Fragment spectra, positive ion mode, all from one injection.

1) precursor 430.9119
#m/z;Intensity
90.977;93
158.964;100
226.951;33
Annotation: Probably not a sample metabolite as such: salt cluster ion, C6H6O12Na7+. (p = 0.84). Eluted at 10.6 min.

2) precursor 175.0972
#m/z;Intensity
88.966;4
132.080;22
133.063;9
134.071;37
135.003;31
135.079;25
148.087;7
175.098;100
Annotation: The ion is C9H11N4+. This scan alone may not settle the call. (p = 0.98). Eluted at 10.7 min.
Peak assignments: 133.063 C7H7N3+•; 134.071 C7H8N3+; 135.079 C7H9N3+•; 148.087 C8H10N3+; 175.098 precursor

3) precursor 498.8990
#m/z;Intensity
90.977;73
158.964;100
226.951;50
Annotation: Probably not a sample metabolite as such: salt cluster ion, C7H3O10F6Na6+. (p = 0.96). Eluted at 10.7 min.

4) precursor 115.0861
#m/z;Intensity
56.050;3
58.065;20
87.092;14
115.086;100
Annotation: Tentatively 1,3-Dimethyl-2-imidazolidinone, CN1CCN(C)C1=O (C5H10N2O, [M+H]+). (p = 0.68). Eluted at 10.7 min.
Possible structures for C5H10N2O [M+H]+ (probability): 0.68 1,3-Dimethyl-2-imidazolidinone, CN1CCN(C)C1=O; 0.07 1-methylpiperazin-2-one, CN1CCNCC1=O; 0.25 other
Peak assignments: 56.050 C3H6N+; 58.065 C3H8N+; 87.092 C4H11N2+; 115.086 precursor

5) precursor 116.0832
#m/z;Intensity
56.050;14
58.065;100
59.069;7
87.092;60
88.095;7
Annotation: Small ions: 58.065 C3H8N+, 56.050 C3H6N+. Eluted at 10.6 min.

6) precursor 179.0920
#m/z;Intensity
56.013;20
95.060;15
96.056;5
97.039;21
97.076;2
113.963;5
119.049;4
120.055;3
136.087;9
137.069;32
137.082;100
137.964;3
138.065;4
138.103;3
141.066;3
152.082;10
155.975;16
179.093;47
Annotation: Ion formula probably C8H11N4O+. (p = 0.80). Eluted at 10.7 min.
Peak assignments: 56.013 C2H2NO+; 95.060 C5H7N2+; 96.056 C4H6N3+; 97.039 C4H5N2O+; 136.087 C7H10N3+; 137.082 C6H9N4+; 152.082 C7H10N3O+; 179.093 precursor

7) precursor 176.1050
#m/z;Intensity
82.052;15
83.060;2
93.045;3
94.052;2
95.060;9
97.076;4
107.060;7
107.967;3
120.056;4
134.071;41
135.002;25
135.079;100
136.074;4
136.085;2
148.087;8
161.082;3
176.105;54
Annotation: Small ions: 148.087 C8H10N3+, 134.071 C7H8N3+, 107.060 C6H7N2+. Eluted at 10.7 min.

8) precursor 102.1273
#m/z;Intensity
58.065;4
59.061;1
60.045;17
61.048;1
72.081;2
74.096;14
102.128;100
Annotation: The ion is C6H16N+. Likely class: Organonitrogen compounds. (p = 0.99). Eluted at 10.7 min.
Peak assignments: 58.065 C3H8N+; 72.081 C4H10N+; 74.096 C4H12N+; 102.128 precursor

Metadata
Organism or sample type: Ovis aries
MS platform: Q Exactive
Preparation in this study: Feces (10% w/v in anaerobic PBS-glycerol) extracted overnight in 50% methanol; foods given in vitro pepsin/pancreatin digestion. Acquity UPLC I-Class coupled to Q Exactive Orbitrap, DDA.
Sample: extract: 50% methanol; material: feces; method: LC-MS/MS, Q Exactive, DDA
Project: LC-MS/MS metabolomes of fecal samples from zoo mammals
